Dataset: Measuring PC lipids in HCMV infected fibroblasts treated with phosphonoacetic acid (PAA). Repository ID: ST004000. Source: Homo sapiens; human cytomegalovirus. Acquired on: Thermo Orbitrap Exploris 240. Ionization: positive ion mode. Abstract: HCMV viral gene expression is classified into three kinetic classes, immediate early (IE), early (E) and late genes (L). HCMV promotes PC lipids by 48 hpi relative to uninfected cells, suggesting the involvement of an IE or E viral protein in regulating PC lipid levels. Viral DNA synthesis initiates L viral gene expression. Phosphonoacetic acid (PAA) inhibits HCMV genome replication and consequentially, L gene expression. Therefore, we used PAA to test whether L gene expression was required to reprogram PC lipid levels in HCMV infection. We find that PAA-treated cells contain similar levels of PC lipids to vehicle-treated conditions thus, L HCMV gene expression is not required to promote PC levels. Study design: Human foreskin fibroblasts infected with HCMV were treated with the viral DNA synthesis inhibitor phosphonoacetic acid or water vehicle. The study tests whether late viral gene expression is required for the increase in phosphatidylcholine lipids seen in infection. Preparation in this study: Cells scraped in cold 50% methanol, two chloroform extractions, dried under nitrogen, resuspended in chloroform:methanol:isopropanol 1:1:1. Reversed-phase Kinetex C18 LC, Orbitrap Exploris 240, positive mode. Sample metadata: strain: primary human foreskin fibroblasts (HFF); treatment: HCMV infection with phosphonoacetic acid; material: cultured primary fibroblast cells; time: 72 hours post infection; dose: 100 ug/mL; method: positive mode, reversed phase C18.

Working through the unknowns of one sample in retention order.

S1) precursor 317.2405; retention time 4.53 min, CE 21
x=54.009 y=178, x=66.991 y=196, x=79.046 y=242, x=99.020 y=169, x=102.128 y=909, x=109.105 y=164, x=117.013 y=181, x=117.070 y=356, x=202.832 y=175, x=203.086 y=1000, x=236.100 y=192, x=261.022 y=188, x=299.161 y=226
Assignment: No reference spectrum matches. Formula: undetermined.

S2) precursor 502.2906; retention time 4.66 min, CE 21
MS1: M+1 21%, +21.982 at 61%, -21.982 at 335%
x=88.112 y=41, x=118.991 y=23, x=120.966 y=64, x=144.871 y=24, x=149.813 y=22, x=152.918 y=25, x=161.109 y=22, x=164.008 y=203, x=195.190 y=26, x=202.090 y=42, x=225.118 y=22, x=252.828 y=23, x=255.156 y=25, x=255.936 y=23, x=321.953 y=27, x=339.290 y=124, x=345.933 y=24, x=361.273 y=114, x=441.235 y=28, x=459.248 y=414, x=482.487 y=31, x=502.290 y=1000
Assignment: C23H46NNaO7P+; most likely C23H46NO7P as [M+Na]+. No structure assigned.
Assigned peaks: m/z 502.290 precursor | m/z 459.248 C21H41NaO7P+ (loss of C2H5N) | m/z 339.290 C21H39O3+ | m/z 255.156 C12H24NaO4+ | m/z 164.008 C2H8NNaO4P+ | m/z 88.112 C5H14N+

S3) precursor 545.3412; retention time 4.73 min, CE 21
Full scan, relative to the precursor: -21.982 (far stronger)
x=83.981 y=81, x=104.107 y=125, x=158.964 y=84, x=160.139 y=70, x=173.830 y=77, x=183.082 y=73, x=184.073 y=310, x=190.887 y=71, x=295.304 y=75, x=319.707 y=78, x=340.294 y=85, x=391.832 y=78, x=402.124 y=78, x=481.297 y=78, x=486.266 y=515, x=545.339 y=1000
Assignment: Best ion formula, uncertain: C26H52NNaO7P+. The selected precursor is its M+1 isotope peak.

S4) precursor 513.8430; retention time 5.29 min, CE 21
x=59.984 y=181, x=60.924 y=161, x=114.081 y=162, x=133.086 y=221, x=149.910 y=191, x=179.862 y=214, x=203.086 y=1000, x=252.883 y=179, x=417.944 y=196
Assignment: Reads as inorganic or metal-containing ion. A better scan would help confirm this.

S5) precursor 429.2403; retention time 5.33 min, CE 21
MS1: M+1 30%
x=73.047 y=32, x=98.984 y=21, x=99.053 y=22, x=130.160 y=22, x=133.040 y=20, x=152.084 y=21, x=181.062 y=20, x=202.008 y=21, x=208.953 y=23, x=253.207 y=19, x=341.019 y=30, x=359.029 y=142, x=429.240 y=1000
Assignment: Reads as siloxane background ion. A better scan would help confirm this.

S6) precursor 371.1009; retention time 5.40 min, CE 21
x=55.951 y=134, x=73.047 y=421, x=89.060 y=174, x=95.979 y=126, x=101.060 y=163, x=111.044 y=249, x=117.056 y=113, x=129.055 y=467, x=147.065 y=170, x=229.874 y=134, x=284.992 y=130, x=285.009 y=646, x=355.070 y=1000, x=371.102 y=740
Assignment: Reads as siloxane background ion. The spectrum may be mixed.

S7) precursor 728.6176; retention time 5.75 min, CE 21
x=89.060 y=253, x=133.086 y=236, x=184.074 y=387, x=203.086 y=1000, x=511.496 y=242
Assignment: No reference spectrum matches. Formula: undetermined.

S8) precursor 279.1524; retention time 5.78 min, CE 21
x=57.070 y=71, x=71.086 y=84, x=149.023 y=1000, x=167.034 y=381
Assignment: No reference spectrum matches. Formula: undetermined.

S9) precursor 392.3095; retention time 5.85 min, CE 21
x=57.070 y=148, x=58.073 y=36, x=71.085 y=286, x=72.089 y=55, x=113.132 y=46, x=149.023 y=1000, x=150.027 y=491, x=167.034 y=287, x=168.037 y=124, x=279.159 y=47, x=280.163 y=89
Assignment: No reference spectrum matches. Formula: undetermined.

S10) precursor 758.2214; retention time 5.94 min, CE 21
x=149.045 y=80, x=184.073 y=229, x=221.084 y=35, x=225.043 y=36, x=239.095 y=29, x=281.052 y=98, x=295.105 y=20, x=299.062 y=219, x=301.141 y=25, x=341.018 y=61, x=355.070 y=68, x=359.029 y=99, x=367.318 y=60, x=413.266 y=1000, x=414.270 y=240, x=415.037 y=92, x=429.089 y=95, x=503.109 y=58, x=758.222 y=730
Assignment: Reads as siloxane background ion. A better scan would help confirm this. The spectrum may be mixed.

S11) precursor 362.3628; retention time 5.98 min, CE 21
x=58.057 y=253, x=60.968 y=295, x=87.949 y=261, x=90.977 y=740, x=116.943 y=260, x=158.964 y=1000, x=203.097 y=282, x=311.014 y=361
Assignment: The ion is C21H48NO3+. This ion alone may not settle the call. Some main peaks are unassigned, so the spectrum may be mixed.

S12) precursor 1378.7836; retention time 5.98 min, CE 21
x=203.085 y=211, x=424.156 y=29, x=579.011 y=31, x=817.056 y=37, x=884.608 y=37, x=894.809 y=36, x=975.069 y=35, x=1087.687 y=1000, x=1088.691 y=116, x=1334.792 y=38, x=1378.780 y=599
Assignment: C65H117N3NaO26+; most likely C65H117N3O26 as [M+Na]+. No structure assigned.
Ranked candidates for C65H117N3O26 [M+Na]+: GM2 d18:1/16:0, CCCCCCCCCCCCCC=CC(O)C(COC1OC(CO)C(OC2OC(CO)C(OC3OC(CO)C(O)C(O)C3NC(C)=O)C(OC3(C(=O)O)CC(O)C(NC(C)=O)C(C(O)C(O)CO)O3)C2O)C(O)C1O)NC(=O)CCCCCCCCCCCCCCC, p=45% | GM2 d20:0/14:1, CCCCC=CCCCCCCCC(=O)NC(COC1OC(CO)C(OC2OC(CO)C(OC3OC(CO)C(O)C(O)C3NC(C)=O)C(OC3(C(=O)O)CC(O)C(NC(C)=O)C(C(O)C(O)CO)O3)C2O)C(O)C1O)C(O)CCCCCCCCCCCCCCCCC, p=15% | CCCCCCCCCCCCCC=CC(O)C(COC1OC(CO)C(OC2OC(CO)C(OC3OC(COC4(C(=O)O)CC(O)C(NC(C)=O)C(C(O)C(O)CO)O4)C(O)C(O)C3NC(C)=O)C(O)C2O)C(O)C1O)NC(=O)CCCCCCCCCCCCCCC, p=6% | none of these, p=34%
Assigned peaks: m/z 1378.780 precursor | m/z 203.085 C16H11+

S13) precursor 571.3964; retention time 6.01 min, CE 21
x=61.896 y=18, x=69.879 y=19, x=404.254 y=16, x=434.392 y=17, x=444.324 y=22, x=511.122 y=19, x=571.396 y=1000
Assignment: Best ion formula, uncertain: C33H56NaO6+. This ion alone may not settle the call.

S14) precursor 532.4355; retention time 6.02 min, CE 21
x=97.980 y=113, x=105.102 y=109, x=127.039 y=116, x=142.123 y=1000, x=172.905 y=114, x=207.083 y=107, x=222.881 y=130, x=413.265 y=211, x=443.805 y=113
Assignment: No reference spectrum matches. Ranked ion formulas (unconfirmed): C33H58NO4+, score 0.34.

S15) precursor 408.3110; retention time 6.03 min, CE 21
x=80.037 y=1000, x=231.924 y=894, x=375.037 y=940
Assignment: Best ion formula, uncertain: C24H42NO4+. Some main peaks are unassigned, so the spectrum may be mixed.
